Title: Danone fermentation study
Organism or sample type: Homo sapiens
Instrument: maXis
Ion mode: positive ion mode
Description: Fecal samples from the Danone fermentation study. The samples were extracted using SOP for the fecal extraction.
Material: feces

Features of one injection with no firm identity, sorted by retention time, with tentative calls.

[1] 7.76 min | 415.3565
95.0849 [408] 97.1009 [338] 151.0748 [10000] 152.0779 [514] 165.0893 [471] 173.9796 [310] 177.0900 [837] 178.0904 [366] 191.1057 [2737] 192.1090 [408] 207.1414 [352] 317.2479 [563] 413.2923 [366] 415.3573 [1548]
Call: Ion formula probably C28H47O2+. A better scan would help confirm this.
Fragment ions: 95.0849 C7H11+; 151.0748 C9H11O2+; 165.0893 C10H13O2+; 177.0900 C11H13O2+; 191.1057 C12H15O2+; 415.3573 C28H47O2+ (precursor)
Chance of each structure for C28H46O2 [M+H]+: dehydro-gamma-tocopherol, Cc1c(O)cc2c(c1C)OC(C)(CCCC(C)CCCC(C)CCCC(C)C)C=C2: 14%; CC(=CCC1=C(C)C(=O)C(C)=CC1=O)CCCC(C)CCCC(C)CCCC(C)C: 6%; CC(C)=CCCC(C)CCCC(C)CCCC1(C)CCc2cc(O)c(C)c(C)c2O1: 5%; CC(C)=CCCC(C)CCCC(C)CCCC1(C)CCc2c(C)c(O)cc(C)c2O1: 4%; CC(=CCCC(C)CCCC1(C)CCc2cc(O)c(C)c(C)c2O1)CCCC(C)C: 3%; something else: 68%

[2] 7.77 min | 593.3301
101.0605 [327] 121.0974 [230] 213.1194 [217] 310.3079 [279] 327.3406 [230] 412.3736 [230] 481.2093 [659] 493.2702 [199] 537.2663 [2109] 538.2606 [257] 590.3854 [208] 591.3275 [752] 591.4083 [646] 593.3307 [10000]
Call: Precursor loses C4H8 to 537.2663. No confident formula. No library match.

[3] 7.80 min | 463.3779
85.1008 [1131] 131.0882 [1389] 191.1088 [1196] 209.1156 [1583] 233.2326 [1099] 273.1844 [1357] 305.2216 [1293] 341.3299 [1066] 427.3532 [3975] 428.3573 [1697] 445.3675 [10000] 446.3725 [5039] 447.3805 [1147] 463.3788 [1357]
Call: Ion formula C29H51O4+; adduct and structure open.

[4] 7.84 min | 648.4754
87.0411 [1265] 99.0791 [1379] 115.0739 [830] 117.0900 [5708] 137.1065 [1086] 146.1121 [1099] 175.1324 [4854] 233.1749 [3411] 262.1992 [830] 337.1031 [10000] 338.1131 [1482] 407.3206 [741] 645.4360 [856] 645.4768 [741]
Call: By mass alone: 137.1065 C8H13N2+, 117.0900 C6H13O2+. No confident formula. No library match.

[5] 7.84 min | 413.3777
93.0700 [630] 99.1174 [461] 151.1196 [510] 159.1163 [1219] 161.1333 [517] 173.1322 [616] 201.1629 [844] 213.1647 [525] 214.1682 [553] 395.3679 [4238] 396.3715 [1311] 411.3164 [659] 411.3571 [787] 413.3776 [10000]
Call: Ion formula probably C29H49O+.

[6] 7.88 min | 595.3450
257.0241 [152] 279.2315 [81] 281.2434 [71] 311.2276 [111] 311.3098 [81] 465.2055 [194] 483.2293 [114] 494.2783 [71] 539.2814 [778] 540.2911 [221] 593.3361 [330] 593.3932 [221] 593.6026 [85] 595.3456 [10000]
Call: Ion formula probably C30H52NaO10+. This ion alone may not settle the call.

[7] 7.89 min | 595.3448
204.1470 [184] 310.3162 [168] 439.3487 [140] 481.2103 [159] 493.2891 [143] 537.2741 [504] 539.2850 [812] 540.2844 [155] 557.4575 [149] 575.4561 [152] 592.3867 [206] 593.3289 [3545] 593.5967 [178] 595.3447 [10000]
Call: Ion formula probably C30H52NaO10+. This ion alone may not settle the call.

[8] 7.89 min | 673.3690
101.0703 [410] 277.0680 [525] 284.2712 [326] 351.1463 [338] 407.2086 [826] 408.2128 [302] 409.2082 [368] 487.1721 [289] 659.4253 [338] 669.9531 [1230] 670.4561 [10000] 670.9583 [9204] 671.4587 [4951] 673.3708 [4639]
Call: Ion formula probably C39H54NaO8+. This ion alone may not settle the call. Some main peaks are unassigned, so the spectrum may be mixed.

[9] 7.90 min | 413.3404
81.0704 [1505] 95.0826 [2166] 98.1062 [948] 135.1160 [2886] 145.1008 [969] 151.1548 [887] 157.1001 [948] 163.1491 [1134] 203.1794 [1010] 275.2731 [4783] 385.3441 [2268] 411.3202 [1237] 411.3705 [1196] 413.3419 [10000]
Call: Ion C28H45O2+, likely [M+H]+ of C28H44O2; structure open.

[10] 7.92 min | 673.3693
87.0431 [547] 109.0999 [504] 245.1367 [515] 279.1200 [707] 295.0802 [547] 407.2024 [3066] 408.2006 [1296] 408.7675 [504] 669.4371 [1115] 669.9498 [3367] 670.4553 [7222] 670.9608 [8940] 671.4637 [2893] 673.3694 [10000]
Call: Ion formula probably C39H54NaO8+. This ion alone may not settle the call. Some main peaks are unassigned, so the spectrum may be mixed.

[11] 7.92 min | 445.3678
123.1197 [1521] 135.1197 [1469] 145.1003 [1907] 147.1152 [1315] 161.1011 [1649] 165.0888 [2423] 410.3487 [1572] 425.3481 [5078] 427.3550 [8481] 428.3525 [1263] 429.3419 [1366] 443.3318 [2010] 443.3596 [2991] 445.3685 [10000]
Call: Precursor loses H2O to 427.3550. By mass alone: 145.1003 C11H13+. No confident formula. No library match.

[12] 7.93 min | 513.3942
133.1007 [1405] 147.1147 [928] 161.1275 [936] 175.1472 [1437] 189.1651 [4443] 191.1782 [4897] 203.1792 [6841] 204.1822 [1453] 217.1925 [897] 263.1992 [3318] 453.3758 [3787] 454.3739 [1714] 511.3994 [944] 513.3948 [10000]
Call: By mass alone: 161.1275 C7H17N2O2+, 133.1007 C10H13+. No confident formula. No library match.

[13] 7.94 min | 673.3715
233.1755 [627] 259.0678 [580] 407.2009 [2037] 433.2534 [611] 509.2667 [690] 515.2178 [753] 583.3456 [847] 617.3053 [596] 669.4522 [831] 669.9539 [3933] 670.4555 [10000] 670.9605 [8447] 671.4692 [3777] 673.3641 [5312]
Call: Ion formula probably C39H54NaO8+. This ion alone may not settle the call. Some main peaks are unassigned, so the spectrum may be mixed.

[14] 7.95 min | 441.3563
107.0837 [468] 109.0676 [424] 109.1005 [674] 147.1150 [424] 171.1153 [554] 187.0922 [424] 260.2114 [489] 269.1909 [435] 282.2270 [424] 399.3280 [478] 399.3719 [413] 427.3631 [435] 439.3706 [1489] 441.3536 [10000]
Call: By mass alone: 109.1005 C8H13+. No confident formula. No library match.

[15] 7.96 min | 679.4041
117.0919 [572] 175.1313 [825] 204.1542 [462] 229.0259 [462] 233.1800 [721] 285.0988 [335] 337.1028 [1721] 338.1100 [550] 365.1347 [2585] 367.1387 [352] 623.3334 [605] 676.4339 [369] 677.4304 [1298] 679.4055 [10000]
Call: Ion formula probably C37H59O11+. A better scan would help confirm this.

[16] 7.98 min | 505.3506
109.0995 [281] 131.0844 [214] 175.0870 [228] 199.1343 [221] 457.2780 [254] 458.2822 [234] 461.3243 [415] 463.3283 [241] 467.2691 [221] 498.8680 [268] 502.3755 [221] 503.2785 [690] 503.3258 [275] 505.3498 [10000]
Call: Ion formula probably C28H50NaO6+. A better scan would help confirm this.

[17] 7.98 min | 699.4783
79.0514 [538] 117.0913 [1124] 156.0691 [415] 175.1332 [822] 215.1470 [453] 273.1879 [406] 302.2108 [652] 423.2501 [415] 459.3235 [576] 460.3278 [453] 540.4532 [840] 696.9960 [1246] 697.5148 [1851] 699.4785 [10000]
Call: Ion formula probably C40H68NaO8+. This ion alone may not settle the call.

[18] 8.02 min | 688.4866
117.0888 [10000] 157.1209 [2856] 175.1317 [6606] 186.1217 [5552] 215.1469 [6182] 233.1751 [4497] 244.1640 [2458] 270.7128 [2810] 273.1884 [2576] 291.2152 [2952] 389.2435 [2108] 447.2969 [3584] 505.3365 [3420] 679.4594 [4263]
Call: No confident formula. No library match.

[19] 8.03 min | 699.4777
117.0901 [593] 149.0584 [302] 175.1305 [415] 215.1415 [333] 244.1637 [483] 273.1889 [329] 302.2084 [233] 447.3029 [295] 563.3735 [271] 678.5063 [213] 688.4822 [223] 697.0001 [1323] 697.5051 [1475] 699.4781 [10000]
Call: Ion formula probably C40H68NaO8+. This ion alone may not settle the call.

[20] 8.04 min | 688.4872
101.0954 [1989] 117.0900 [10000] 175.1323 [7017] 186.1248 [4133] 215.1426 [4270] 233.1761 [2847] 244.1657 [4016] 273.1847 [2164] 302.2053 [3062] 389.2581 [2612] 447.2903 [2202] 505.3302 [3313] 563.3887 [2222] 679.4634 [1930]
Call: By mass alone: 117.0900 C6H13O2+, 101.0954 C6H13O+. No confident formula. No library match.

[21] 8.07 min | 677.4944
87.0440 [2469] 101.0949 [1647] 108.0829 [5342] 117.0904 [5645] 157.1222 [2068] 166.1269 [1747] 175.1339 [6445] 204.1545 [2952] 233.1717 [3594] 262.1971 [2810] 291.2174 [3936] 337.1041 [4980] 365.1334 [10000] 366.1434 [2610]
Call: By mass alone: 117.0904 C6H13O2+, 87.0440 C4H7O2+. No confident formula. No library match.

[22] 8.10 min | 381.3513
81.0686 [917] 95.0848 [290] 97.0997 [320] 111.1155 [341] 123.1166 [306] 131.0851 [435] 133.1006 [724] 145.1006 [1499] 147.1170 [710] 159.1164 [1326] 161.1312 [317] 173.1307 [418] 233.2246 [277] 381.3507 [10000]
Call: Ion C28H45+, likely [M+H-2H2O]+ of C28H48O2; structure open. Class: Steroids and steroid derivatives.
Fragment ions: 81.0686 C6H9+; 95.0848 C7H11+; 111.1155 C8H15+; 123.1166 C9H15+; 131.0851 C10H11+; 133.1006 C10H13+; 145.1006 C11H13+; 147.1170 C11H15+; 159.1164 C12H15+; 161.1312 C12H17+; 173.1307 C13H17+; 233.2246 C17H29+ (C11H16 lost); 381.3507 C28H45+ (precursor)
Chance of each structure for C28H48O2 [M+H-2H2O]+: CC(C)C(C)CCC(C)C1CCC2C3C(O)C=C4CC(O)CCC4(C)C3CCC12C: 10%; something else: 90%

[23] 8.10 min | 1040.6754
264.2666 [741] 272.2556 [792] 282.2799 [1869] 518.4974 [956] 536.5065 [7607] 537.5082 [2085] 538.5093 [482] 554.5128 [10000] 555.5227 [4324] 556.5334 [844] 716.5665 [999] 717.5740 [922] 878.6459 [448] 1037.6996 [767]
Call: Ion formula probably C52H98NO19+. Some main peaks are unassigned, so the spectrum may be mixed.

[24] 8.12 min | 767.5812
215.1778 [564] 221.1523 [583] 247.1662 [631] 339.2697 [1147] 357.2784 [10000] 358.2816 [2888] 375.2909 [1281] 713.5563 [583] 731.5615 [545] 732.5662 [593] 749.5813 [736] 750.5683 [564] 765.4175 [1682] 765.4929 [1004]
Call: Ion formula C48H79O7+; adduct and structure open.

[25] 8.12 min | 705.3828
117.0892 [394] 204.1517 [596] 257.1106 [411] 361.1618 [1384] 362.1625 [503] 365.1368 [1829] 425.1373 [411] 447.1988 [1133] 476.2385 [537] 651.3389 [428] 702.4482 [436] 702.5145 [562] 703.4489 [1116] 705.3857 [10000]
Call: No confident formula. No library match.

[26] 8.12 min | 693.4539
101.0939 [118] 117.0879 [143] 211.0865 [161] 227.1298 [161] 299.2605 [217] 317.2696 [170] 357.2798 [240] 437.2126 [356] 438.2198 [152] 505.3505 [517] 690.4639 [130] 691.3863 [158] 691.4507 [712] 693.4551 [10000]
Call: Ion formula C37H66NaO10+; adduct and structure open. A better scan would help confirm this.

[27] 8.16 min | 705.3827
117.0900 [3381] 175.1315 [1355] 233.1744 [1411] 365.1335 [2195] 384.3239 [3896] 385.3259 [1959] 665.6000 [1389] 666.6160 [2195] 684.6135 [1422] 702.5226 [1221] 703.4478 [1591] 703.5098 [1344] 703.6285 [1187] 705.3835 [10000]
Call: By mass alone: 117.0900 C6H13O2+. No confident formula. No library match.

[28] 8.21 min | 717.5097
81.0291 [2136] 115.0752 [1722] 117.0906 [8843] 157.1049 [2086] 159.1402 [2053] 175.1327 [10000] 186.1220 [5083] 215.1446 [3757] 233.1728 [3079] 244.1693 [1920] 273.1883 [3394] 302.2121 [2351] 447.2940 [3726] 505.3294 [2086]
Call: By mass alone: 117.0906 C6H13O2+, 115.0752 C6H11O2+. No confident formula. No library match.

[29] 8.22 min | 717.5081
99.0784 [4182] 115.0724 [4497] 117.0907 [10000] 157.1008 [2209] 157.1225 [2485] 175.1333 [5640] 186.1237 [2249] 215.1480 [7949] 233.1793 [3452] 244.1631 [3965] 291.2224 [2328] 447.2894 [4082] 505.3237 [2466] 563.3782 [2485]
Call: By mass alone: 157.1008 C12H13+, 117.0907 C6H13O2+. No confident formula. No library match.
